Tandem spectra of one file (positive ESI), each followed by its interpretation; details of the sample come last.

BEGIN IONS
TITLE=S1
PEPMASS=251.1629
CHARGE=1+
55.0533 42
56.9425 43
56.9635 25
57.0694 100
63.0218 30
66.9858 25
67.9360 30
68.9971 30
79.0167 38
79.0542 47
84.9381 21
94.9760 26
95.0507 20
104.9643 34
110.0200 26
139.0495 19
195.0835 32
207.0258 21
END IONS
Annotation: The ion is C15H23O3+. A better scan would help confirm this. Much of the strong signal is not assigned to this ion. Observed at 581 s.

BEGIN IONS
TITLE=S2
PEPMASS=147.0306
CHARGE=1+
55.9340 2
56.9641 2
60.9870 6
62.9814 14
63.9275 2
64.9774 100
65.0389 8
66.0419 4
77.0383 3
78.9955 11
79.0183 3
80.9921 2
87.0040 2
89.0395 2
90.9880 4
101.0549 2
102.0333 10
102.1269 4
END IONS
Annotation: Reads as inorganic or metal-containing ion. (p = 0.80). Observed at 586 s.

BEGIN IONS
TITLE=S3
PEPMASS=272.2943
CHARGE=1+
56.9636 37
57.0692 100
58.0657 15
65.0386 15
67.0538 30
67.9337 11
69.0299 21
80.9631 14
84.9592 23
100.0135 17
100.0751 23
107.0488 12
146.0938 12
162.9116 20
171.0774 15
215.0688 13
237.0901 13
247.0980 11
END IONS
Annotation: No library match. No formula scored well. Small ions: 67.0538 C5H7+, 65.0386 C5H5+, 58.0657 C3H8N+, 57.0692 C4H9+. Observed at 587 s.

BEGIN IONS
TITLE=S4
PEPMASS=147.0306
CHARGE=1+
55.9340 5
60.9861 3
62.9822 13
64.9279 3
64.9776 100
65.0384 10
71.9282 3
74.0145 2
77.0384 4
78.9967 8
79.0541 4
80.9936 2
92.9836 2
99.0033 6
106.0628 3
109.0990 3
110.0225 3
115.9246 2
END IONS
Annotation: Reads as inorganic or metal-containing ion. (p = 0.80). Observed at 600 s.

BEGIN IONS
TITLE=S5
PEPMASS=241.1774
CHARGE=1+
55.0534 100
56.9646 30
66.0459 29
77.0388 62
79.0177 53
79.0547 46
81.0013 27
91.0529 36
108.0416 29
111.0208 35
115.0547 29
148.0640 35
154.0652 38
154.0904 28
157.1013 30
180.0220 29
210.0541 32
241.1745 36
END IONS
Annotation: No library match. No formula scored well. Observed at 602 s.

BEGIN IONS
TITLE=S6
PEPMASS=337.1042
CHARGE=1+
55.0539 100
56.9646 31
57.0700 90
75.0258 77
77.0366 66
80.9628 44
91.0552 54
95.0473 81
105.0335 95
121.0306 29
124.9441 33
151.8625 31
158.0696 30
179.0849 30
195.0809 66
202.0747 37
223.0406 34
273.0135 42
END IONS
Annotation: Tentative composition C18H18NaO5+. Observed at 606 s.

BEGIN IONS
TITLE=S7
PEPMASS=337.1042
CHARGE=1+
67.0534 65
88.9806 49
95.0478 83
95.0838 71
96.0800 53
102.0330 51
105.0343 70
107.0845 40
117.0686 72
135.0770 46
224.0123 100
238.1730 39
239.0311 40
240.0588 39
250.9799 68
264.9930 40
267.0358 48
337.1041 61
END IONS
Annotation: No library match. No formula scored well. Small ions: 102.0330 C7H4N+, 96.0800 C6H10N+, 67.0534 C5H7+. Observed at 608 s.

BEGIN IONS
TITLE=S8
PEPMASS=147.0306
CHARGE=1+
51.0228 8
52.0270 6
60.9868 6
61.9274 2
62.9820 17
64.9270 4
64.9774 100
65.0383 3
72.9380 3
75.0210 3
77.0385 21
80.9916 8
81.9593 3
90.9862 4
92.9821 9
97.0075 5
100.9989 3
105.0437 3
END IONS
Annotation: Reads as inorganic or metal-containing ion. (p = 0.80). Observed at 621 s.

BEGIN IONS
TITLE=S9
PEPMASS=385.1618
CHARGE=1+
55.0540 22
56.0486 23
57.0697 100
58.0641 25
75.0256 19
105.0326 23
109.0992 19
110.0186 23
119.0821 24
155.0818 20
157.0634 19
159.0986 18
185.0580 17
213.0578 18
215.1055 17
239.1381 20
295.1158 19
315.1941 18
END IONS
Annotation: Ion C20H26NaO6+, likely [M+Na]+ of C20H26O6; structure open. (p = 0.71). Observed at 629 s.
Assigned peaks: m/z 215.1055 C14H15O2+ | m/z 185.0580 C10H10NaO2+ | m/z 105.0326 C7H5O+ | m/z 57.0697 C4H9+ | m/z 55.0540 C4H7+

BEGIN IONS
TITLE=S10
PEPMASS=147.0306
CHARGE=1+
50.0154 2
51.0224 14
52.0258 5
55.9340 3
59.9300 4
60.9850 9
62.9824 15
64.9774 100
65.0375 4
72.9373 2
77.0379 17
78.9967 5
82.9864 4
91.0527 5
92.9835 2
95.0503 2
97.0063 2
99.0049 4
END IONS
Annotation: Reads as inorganic or metal-containing ion. (p = 0.80). Observed at 630 s.

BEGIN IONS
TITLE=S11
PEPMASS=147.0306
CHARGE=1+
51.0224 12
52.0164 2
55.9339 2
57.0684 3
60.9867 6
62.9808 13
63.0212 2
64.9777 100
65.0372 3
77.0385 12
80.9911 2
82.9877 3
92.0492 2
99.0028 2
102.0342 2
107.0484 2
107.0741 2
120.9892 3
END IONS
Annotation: Reads as inorganic or metal-containing ion. (p = 0.80). Observed at 634 s.

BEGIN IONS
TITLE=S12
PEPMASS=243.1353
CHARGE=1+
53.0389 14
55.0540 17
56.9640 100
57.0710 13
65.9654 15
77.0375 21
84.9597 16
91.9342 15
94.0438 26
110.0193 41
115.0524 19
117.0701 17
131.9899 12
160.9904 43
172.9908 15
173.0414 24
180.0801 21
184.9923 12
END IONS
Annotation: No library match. No formula scored well. Small ions: 117.0701 C9H9+, 55.0540 C4H7+, 53.0389 C4H5+. Observed at 654 s.

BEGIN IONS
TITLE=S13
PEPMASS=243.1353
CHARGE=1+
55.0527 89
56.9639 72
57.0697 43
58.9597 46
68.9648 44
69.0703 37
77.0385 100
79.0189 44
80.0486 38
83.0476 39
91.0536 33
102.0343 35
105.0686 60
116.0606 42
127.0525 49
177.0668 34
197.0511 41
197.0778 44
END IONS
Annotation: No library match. No formula scored well. Small ions: 91.0536 C7H7+, 80.0486 C5H6N+, 77.0385 C6H5+, 69.0703 C5H9+, 57.0697 C4H9+. Observed at 657 s.

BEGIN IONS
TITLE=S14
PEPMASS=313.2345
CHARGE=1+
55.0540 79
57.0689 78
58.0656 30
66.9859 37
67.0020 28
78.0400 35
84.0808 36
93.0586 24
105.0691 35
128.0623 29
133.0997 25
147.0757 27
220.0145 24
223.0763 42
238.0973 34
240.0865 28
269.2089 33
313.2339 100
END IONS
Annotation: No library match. No formula scored well. Small ions: 105.0691 C8H9+, 84.0808 C5H10N+, 58.0656 C3H8N+, 55.0540 C4H7+. Observed at 673 s.

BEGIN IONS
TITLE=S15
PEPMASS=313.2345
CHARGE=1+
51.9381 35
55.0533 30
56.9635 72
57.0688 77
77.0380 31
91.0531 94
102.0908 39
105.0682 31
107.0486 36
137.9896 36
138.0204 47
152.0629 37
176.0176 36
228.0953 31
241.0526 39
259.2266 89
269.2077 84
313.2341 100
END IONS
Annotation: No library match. No formula scored well. Small ions: 77.0380 C6H5+. Observed at 676 s.

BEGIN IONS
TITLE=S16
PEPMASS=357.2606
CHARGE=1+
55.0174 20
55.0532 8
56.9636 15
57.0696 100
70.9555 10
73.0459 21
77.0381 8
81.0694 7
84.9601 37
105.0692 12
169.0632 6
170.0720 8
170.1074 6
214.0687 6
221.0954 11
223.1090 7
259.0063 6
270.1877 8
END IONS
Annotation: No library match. No formula scored well. Small ions: 105.0692 C8H9+, 81.0694 C6H9+, 77.0381 C6H5+, 57.0696 C4H9+, 55.0174 C3H3O+. Observed at 677 s.

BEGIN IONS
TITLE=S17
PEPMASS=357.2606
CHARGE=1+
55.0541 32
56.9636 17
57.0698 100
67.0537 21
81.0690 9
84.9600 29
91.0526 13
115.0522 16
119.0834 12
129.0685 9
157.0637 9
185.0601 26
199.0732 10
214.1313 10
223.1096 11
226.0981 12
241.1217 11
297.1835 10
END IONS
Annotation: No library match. No formula scored well. Small ions: 81.0690 C6H9+, 67.0537 C5H7+, 57.0698 C4H9+, 55.0541 C4H7+. Observed at 679 s.

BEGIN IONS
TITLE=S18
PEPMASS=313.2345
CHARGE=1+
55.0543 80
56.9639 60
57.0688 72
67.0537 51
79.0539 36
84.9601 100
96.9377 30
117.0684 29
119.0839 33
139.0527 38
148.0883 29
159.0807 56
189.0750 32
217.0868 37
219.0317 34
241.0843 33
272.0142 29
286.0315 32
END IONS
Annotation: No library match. No formula scored well. Small ions: 79.0539 C6H7+, 67.0537 C5H7+, 55.0543 C4H7+. Observed at 680 s.

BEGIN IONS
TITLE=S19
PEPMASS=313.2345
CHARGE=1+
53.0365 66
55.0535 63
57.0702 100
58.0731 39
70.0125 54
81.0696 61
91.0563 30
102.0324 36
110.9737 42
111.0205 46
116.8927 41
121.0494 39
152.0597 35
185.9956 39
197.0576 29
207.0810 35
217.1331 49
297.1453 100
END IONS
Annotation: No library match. No formula scored well. Small ions: 81.0696 C6H9+, 57.0702 C4H9+, 55.0535 C4H7+. Observed at 682 s.

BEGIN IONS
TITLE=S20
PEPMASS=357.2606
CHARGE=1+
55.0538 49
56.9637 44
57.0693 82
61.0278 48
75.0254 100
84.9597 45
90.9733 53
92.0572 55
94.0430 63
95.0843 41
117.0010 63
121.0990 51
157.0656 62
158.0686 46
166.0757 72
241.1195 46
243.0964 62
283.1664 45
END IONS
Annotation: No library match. No formula scored well. Small ions: 61.0278 C2H5O2+, 57.0693 C4H9+, 55.0538 C4H7+. Observed at 686 s.

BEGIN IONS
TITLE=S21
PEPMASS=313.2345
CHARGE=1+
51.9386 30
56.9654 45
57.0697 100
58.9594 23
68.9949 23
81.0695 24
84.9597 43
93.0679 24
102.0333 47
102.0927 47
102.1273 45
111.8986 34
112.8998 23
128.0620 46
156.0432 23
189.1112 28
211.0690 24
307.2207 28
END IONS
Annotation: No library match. No formula scored well. Small ions: 102.1273 C6H16N+, 102.0333 C7H4N+, 81.0695 C6H9+, 57.0697 C4H9+. Observed at 688 s.

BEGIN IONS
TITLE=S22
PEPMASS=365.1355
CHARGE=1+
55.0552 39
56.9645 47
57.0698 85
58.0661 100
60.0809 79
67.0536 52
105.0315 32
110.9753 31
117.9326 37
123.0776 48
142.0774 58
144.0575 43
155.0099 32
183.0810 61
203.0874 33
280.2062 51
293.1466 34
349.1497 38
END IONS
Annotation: Tentative composition C20H22NaO5+. A better scan would help confirm this. Much of the strong signal is not assigned to this ion. Observed at 689 s.

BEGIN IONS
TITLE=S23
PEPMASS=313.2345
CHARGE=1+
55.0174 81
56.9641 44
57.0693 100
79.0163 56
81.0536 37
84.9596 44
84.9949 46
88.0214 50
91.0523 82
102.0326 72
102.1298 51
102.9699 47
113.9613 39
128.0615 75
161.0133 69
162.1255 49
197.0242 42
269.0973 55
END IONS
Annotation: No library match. No formula scored well. Small ions: 57.0693 C4H9+, 55.0174 C3H3O+. Observed at 691 s.

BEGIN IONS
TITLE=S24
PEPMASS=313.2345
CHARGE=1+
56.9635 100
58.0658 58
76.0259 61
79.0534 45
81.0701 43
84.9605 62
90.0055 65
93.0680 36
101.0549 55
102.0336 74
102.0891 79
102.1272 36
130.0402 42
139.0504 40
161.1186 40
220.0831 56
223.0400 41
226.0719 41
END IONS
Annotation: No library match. No formula scored well. Small ions: 102.1272 C6H16N+, 102.0336 C7H4N+, 81.0701 C6H9+, 79.0534 C6H7+. Observed at 694 s.

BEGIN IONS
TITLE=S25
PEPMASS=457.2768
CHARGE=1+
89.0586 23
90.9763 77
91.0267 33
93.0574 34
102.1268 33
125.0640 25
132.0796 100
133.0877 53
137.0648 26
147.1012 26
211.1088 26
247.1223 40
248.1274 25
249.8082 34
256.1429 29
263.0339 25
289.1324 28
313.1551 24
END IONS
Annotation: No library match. No formula scored well. Small ions: 147.1012 C7H15O3+, 102.1268 C6H16N+. Observed at 697 s.

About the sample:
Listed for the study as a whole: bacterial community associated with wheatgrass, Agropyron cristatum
Mass spectrometer: Agilent iFunnel 6550 Q-ToF LC/MS System
Study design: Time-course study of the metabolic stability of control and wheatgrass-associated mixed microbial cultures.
Sample metadata: material: mixed microbial culture
Study: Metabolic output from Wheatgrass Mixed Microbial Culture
